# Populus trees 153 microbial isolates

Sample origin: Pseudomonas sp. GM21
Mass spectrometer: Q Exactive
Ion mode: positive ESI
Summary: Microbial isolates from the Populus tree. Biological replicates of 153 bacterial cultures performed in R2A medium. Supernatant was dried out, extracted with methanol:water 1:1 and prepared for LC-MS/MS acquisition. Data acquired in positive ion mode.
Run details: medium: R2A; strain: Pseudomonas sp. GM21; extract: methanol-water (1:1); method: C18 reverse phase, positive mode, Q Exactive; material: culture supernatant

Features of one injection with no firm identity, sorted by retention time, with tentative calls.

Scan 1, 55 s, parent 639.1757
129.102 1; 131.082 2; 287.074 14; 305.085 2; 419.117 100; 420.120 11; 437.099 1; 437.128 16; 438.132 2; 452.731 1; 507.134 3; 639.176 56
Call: Likely formula C23H36O19 ([M+Na]+, ion C23H36NaO19+).
Peak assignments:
287.074 C10H16NaO8+
419.117 C15H24NaO12+
437.128 C15H26NaO13+
639.176 C23H36NaO19+ (precursor)

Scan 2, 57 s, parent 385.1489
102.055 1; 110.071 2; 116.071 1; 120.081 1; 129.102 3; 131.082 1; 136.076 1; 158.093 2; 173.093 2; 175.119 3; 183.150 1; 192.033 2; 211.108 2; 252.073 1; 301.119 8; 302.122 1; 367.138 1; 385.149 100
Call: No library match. Formula: undetermined. Losses from the precursor: H2O to 367.138. Fragments with one fitting formula: 173.093 C7H13N2O3+, 158.093 C6H12N3O2+, 136.076 C8H10NO+, 131.082 C5H11N2O2+, 116.071 C5H10NO2+, 110.071 C5H8N3+, 102.055 C4H8NO2+.

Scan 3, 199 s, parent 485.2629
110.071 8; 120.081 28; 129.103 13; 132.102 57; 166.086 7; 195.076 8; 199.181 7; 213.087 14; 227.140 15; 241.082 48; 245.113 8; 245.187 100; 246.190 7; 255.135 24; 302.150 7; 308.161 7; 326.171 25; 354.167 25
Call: Tentative composition C22H37N4O8+.
Peak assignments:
110.071 C5H8N3+
132.102 C6H14NO2+
166.086 C9H12NO2+
195.076 C9H11N2O3+
199.181 C11H23N2O+
213.087 C9H13N2O4+
227.140 C11H19N2O3+
241.082 C10H13N2O5+
245.113 C10H17N2O5+
245.187 C12H25N2O3+
255.135 C12H19N2O4+
308.161 C15H22N3O4+
326.171 C15H24N3O5+
354.167 C16H24N3O6+

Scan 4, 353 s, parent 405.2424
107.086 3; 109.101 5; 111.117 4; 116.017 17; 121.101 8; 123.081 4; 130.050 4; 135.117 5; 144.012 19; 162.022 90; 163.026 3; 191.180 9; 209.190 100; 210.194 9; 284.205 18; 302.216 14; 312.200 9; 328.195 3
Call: Tentative composition C19H37N2O5S+.
Peak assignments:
109.101 C8H13+
116.017 C4H6NOS+
121.101 C9H13+
135.117 C10H15+
144.012 C5H6NO2S+
162.022 C5H8NO3S+
191.180 C14H23+
209.190 C14H25O+
284.205 C16H30NOS+
302.216 C16H32NO2S+
312.200 C17H30NO2S+
Chance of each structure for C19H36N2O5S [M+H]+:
0.16 CCCCCCCCCCCC(O)CC(=O)NC(CS)C(=O)NCC(=O)O (in silico)
0.84 other
